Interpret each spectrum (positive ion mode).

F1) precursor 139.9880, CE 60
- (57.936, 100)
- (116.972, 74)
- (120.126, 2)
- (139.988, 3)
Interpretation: Likely inorganic or metal-containing ion. This scan alone may not settle the call. Confidence 0.78. Eluted at 11.5 min.

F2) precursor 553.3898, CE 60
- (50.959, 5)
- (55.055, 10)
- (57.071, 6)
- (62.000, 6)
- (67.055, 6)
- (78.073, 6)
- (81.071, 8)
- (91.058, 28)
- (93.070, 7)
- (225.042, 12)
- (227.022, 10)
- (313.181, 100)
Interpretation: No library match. No formula scored well. Fragments with one fitting formula: 67.055 C5H7+. Eluted at 11.6 min.

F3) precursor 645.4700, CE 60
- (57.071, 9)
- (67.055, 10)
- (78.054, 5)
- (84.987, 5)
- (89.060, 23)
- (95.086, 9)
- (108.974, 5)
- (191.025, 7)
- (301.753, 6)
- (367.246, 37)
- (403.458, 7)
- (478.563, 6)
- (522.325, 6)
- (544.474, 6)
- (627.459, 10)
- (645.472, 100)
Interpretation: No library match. No formula scored well. Fragments with one fitting formula: 95.086 C7H11+, 89.060 C4H9O2+. Possible markers: 89.060 (polyethylene glycol unit). Eluted at 11.7 min.

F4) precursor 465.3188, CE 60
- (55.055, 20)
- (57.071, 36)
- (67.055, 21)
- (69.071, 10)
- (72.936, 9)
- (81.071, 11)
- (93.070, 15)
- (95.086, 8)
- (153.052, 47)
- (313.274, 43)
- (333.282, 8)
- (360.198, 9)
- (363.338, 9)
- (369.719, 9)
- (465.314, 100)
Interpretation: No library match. No formula scored well. Fragments with one fitting formula: 93.070 C7H9+, 81.071 C6H9+, 69.071 C5H9+. Eluted at 11.7 min.

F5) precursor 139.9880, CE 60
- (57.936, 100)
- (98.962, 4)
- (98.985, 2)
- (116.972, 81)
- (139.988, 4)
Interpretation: Likely inorganic or metal-containing ion. Confidence 0.80. Eluted at 11.7 min.

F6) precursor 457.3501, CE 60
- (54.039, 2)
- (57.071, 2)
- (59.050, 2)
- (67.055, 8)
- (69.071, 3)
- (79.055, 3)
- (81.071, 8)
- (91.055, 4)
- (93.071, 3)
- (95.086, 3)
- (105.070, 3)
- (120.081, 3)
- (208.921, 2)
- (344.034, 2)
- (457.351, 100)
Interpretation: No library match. No formula scored well. Fragments with one fitting formula: 93.071 C7H9+, 91.055 C7H7+, 81.071 C6H9+. Possible markers: 91.055 (benzyl or tropylium). Eluted at 11.8 min.

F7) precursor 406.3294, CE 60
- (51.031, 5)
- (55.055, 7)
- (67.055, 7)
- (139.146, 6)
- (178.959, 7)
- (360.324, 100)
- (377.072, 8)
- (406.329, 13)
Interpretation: Composition C23H45NNaO3+; not identified further. This scan alone may not settle the call. Eluted at 11.9 min.

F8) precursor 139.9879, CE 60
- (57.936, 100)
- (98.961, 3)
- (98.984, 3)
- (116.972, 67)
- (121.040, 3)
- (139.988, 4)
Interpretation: Likely inorganic or metal-containing ion. Confidence 0.80. Eluted at 12.0 min.

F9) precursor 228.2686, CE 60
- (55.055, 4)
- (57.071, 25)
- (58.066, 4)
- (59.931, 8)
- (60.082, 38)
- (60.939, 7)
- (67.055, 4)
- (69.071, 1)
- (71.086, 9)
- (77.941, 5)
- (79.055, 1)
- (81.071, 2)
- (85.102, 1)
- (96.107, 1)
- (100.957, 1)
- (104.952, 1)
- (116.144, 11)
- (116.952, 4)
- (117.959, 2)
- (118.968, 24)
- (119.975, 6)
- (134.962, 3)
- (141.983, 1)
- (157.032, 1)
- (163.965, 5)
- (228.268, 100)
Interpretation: Best ion formula, uncertain: C15H34N+. Class: Organonitrogen compounds. Confidence 0.81. Eluted at 12.1 min.

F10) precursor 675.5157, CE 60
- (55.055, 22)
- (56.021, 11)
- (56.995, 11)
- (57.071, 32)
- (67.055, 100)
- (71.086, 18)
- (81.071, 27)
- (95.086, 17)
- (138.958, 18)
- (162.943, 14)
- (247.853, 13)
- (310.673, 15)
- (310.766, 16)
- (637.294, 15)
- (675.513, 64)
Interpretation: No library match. No formula scored well. Fragments with one fitting formula: 81.071 C6H9+, 71.086 C5H11+, 67.055 C5H7+. Eluted at 12.2 min.

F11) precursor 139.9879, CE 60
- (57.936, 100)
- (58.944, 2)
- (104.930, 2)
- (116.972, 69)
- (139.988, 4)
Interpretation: Likely inorganic or metal-containing ion. Confidence 0.65. Eluted at 12.2 min.

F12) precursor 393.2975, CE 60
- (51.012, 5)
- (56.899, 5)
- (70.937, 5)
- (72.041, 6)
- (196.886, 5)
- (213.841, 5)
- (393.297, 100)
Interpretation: Composition C22H42NaO4+; not identified further. This scan alone may not settle the call. Eluted at 12.3 min.

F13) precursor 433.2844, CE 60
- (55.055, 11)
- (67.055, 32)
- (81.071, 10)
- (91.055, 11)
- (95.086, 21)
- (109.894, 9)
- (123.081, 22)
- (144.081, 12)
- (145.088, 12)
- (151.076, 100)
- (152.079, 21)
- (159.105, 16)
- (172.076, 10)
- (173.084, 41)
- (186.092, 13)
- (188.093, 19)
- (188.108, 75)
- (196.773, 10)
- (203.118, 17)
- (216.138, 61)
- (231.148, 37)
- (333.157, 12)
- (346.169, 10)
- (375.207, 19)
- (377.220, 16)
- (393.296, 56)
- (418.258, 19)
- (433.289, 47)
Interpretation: Likely CCOc1ccc2c(c1)C(C)=CC(C)(C)N2c1cc(OCC)cc2c1NC(C)(C)C=C2C (C28H36N2O2, [M+H]+). Class: Quinolines and derivatives. This scan alone may not settle the call. Confidence 0.75. Eluted at 12.4 min.
Ranked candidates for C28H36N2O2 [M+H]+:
CCOc1ccc2c(c1)C(C)=CC(C)(C)N2c1cc(OCC)cc2c1NC(C)(C)C=C2C 75%
none of these 25%

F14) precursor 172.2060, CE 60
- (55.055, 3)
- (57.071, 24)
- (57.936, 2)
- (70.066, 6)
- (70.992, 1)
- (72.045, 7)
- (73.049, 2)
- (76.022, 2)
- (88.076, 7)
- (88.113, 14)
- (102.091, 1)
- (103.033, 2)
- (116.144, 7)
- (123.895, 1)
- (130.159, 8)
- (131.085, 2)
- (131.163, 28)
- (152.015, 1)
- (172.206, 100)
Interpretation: Ion C11H26N+, likely [M+H]+ of C11H25N; structure open. Confidence 0.98. Eluted at 12.4 min.
Ranked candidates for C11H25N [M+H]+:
Iproheptine, CC(C)CCCC(C)NC(C)C 40%
3-methyl-N-pentan-2-ylpentan-2-amine, CCCC(C)NC(C)C(C)CC 5%
undecan-1-amine, CCCCCCCCCCCN 3%
none of these 52%

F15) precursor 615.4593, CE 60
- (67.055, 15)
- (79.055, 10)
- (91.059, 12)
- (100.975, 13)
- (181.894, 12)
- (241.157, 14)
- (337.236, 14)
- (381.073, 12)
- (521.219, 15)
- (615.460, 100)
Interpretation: Best ion formula, uncertain: C36H64NaO6+. Eluted at 12.4 min.

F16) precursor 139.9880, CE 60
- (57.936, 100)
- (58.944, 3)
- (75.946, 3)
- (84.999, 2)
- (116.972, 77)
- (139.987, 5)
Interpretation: Likely inorganic or metal-containing ion. Confidence 0.65. Eluted at 12.4 min.

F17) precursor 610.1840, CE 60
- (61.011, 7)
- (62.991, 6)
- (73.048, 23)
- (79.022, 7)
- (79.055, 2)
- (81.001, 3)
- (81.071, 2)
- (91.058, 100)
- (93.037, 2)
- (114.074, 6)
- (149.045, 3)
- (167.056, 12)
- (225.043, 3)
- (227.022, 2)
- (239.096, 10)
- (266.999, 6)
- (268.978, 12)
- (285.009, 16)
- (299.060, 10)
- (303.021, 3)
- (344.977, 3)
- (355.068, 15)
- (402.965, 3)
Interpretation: Likely siloxane background ion. This scan alone may not settle the call. Confidence 0.93. Eluted at 12.4 min.

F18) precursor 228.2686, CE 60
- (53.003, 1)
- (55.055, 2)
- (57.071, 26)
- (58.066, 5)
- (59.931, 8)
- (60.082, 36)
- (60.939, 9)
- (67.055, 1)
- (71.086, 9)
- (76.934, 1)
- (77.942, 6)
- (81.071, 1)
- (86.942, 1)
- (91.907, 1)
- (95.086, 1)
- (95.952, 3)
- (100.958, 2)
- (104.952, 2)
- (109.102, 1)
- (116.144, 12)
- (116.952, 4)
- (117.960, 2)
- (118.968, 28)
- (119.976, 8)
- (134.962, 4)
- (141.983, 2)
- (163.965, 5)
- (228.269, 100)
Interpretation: Best ion formula, uncertain: C15H34N+. Confidence 0.81. Eluted at 12.5 min.

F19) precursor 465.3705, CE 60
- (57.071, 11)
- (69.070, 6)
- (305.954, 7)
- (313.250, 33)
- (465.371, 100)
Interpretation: Best ion formula, uncertain: C30H50NaO2+. Eluted at 12.5 min.

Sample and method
Organism or sample type: Rattus norvegicus
Mass spectrometer: Thermo Q Exactive Orbitrap
Health: CCl4-induced liver fibrosis
Material: feces
Time: 2 weeks
Dose: 0.07875 g/kg body weight
Treatment: Rhododendron molle extract
Sample: sample source: RM
Data set: Bashaga Mongolian medicine anti-liver based on ' intestinal flora-tryptophan metabolism-liver axis ' Study on the mechanism of fiber action
